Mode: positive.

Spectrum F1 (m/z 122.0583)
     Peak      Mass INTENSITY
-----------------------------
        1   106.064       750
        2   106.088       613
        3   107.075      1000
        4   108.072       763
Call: Ion formula probably C7H8NO+. A better scan would help confirm this. Much of the strong signal is not assigned to this ion. Retention 473 s.

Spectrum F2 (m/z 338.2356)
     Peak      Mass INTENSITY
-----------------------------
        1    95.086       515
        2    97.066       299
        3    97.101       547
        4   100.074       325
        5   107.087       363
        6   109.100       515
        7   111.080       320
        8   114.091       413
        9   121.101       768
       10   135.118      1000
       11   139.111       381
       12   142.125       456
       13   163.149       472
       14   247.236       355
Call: Fragments with one fitting formula: 142.125 C8H16NO+, 135.118 C10H15+, 107.087 C8H11+, 97.101 C7H13+. Candidate ion formulas, none certain: C19H32NO4+ (score 0.14, explains 79%). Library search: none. Retention 498 s.

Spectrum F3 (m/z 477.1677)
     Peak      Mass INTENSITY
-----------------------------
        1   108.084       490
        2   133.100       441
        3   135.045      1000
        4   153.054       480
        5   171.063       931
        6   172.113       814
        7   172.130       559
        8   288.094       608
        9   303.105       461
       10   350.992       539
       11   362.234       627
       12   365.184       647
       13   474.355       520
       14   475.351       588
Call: Formula: undetermined. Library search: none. Retention 484 s.

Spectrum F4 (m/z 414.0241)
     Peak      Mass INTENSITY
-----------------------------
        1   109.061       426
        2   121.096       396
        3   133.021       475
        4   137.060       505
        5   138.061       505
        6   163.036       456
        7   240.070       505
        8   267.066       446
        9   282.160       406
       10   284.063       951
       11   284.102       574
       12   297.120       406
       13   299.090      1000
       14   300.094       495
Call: Fragments with one fitting formula: 121.096 C4H13N2O2+. Candidate ion formulas, none certain: C16H15BrF2N3O3+ (score 0.29, explains 86%). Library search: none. Retention 289 s.

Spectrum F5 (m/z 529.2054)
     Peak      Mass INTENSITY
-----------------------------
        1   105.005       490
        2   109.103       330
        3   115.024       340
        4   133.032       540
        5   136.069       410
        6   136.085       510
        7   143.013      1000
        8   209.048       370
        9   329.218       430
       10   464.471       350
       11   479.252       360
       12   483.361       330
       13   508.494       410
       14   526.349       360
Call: Fragments with one fitting formula: 109.103 C8H13+. Formula: undetermined. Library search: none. Retention 453 s.

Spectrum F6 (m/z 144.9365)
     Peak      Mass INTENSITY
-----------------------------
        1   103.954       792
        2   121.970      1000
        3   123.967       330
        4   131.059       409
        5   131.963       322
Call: Reads as inorganic or metal-containing ion. A better scan would help confirm this. (p = 0.73). Retention 458 s.

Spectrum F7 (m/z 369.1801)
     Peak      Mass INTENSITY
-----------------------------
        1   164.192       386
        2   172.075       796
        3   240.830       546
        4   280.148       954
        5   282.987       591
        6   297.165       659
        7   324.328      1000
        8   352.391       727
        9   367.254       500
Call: Ion formula probably C21H25N2O4+. Retention 432 s.

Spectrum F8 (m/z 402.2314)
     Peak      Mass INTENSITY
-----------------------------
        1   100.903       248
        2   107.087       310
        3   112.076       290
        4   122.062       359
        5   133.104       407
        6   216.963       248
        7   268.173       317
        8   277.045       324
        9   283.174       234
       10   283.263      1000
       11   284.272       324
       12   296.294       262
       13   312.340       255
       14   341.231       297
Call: Fragments with one fitting formula: 107.087 C8H11+. Candidate ion formulas, none certain: C20H36NO5S+ (score 0.11, explains 60%). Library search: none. Retention 352 s.

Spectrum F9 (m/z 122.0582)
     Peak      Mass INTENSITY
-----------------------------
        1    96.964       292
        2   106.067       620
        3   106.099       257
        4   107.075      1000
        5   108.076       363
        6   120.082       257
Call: Ion formula probably C7H8NO+. Much of the strong signal is not assigned to this ion. Retention 491 s.

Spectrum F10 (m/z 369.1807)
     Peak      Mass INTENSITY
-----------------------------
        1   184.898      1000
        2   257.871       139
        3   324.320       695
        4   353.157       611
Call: Ion formula probably C21H25N2O4+. A better scan would help confirm this. Retention 428 s.

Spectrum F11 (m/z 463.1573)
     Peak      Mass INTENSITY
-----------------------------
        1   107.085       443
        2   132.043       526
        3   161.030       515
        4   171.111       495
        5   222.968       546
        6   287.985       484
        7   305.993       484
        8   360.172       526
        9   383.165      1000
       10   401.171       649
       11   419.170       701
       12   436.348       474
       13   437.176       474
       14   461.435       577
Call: Losses from the precursor: CO2 to 419.170. Formula: undetermined. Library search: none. Retention 381 s.

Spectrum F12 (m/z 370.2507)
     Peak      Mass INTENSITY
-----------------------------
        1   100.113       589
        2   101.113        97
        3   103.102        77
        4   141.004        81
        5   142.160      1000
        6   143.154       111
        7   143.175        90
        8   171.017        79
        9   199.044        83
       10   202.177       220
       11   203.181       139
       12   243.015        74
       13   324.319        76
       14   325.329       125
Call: Fragments with one fitting formula: 143.154 C8H19N2+, 142.160 C9H20N+, 100.113 C6H14N+. Formula: undetermined. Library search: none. Retention 366 s.

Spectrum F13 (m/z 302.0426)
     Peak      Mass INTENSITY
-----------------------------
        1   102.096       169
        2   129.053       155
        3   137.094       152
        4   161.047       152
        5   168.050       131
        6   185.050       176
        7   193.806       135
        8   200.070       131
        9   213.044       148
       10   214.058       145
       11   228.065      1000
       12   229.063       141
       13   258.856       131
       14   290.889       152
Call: Candidate ion formulas, none certain: C10H12N3O6S+ (score 0.15, explains 65%). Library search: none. Retention 269 s.

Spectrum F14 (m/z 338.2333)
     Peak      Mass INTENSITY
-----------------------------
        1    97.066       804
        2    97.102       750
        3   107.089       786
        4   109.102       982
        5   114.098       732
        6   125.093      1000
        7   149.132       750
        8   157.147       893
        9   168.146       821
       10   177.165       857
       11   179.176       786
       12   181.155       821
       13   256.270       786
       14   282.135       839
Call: Ion formula probably C19H32NO4+. Retention 495 s.

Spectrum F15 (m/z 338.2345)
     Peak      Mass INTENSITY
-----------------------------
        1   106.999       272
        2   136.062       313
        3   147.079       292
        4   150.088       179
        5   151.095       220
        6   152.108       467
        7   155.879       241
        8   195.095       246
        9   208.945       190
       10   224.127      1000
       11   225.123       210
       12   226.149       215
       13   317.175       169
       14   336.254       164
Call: Likely formula C19H31NO4 ([M+H]+, ion C19H32NO4+). A better scan would help confirm this. (p = 0.73). Retention 423 s.

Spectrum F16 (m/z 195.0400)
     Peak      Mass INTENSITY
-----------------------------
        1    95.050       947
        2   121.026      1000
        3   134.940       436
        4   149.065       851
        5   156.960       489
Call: Ion formula probably C8H7N2O4+. Much of the strong signal is not assigned to this ion. Retention 326 s.

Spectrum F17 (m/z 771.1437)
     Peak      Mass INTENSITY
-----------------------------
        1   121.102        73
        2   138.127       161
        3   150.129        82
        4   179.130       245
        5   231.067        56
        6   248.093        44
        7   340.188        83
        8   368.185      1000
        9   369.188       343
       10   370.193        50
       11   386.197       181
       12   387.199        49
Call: Fragments with one fitting formula: 150.129 C10H16N+, 121.102 C9H13+. Formula: undetermined. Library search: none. Retention 276 s.

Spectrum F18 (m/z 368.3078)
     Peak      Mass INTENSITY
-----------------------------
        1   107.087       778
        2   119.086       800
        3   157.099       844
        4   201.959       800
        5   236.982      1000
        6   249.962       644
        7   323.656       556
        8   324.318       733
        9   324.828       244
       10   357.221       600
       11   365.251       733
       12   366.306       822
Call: Losses from the precursor: CO2 to 324.318. Fragments with one fitting formula: 107.087 C8H11+. Formula: undetermined. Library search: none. Retention 480 s.

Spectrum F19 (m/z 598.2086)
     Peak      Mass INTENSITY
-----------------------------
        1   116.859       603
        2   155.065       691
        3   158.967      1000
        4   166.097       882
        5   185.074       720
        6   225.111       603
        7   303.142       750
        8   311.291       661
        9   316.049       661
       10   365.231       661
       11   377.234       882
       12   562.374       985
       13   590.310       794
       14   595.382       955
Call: Ion formula probably C27H36NO14+. A better scan would help confirm this. Retention 479 s.

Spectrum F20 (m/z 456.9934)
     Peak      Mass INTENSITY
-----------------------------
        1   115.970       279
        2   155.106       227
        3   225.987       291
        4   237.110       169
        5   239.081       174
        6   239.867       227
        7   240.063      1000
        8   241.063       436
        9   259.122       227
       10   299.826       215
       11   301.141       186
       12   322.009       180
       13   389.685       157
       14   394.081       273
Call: Candidate ion formulas, none certain: C14H19BrKN4O4S+ (score 0.28, explains 70%). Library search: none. Retention 234 s.

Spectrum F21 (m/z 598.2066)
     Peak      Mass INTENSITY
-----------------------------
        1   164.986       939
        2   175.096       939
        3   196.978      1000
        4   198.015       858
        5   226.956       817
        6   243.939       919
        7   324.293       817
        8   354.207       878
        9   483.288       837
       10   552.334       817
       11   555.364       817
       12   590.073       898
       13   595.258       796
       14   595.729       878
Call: Ion formula probably C27H36NO14+. A better scan would help confirm this. Retention 480 s.

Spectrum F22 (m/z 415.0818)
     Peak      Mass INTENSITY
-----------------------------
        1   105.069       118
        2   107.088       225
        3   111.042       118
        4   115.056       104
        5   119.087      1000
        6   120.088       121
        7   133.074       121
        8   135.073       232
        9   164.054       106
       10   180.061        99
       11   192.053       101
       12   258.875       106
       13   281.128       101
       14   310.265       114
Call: Tentatively Vorasidenib, CC(Nc1nc(NC(C)C(F)(F)F)nc(-c2cccc(Cl)n2)n1)C(F)(F)F (C14H13ClF6N6, [M+H]+). A better scan would help confirm this. (p = 0.53). Retention 319 s.
Chance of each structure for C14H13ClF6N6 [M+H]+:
- Vorasidenib, CC(Nc1nc(NC(C)C(F)(F)F)nc(-c2cccc(Cl)n2)n1)C(F)(F)F 0.53
- none of these 0.47

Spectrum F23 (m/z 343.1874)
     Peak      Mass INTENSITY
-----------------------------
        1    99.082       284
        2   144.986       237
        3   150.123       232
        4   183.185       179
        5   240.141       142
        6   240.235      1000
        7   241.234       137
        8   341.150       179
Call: Fragments with one fitting formula: 99.082 C6H11O+. Candidate ion formulas, none certain: C17H31N2OS2+ (score 0.09, explains 55%). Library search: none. Retention 291 s.

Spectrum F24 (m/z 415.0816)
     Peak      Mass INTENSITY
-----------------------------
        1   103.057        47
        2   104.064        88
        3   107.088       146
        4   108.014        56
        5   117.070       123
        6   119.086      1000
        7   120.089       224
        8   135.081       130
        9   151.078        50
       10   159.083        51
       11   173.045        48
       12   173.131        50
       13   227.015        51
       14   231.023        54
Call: Tentatively Vorasidenib, CC(Nc1nc(NC(C)C(F)(F)F)nc(-c2cccc(Cl)n2)n1)C(F)(F)F (C14H13ClF6N6, [M+H]+). A better scan would help confirm this. (p = 0.53). Retention 321 s.
Chance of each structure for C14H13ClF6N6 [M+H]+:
- Vorasidenib, CC(Nc1nc(NC(C)C(F)(F)F)nc(-c2cccc(Cl)n2)n1)C(F)(F)F 0.53
- none of these 0.47

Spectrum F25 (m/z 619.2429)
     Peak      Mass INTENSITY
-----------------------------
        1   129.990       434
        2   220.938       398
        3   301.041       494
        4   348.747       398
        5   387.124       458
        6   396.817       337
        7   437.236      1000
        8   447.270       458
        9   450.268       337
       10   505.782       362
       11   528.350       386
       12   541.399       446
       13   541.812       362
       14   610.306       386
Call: Candidate ion formulas, none certain: C28H45O11P2+ (score 0.09, explains 52%). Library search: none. Retention 400 s.

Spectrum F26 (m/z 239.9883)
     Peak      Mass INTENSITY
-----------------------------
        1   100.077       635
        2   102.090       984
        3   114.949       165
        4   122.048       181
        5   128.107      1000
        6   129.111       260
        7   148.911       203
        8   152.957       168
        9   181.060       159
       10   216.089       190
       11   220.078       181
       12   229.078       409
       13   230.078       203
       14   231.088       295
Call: Formula: undetermined. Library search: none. Retention 238 s.

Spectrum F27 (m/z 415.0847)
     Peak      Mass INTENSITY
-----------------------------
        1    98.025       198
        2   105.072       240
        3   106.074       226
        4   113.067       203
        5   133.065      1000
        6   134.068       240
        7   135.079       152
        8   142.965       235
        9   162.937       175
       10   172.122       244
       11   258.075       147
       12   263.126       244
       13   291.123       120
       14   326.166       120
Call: Fragments with one fitting formula: 98.025 C4H4NO2+. Candidate ion formulas, none certain: C18H21N2NaO4PS+ (score 0.10, explains 82%). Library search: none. Retention 337 s.

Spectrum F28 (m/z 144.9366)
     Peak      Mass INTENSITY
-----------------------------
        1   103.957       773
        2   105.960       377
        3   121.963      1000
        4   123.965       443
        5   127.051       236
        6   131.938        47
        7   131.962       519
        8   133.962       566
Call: Reads as inorganic or metal-containing ion. (p = 0.80). Retention 497 s.

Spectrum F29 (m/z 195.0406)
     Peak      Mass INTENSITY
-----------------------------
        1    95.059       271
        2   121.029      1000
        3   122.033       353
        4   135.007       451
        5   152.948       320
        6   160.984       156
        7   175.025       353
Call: Candidate ion formulas, none certain: C8H7N2O4+ (score 0.79, explains 64%). If right, neutral C8H6N2O4, [M+H]+. Assuming C8H7N2O4+: main product ions: 121.029 C7H5O2+, 95.059 C5H7N2+. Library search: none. Retention 324 s.

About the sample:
Mass spectrometer: maXis
Study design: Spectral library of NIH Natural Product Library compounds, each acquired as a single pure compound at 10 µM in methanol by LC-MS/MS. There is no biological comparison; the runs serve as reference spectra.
Method: Bruker maXis qTOF, positive ESI, C18 reversed phase LC-MS/MS
Run type: standard
Material: natural product library compound MLS001158477
Title: NIH Natural Products Library
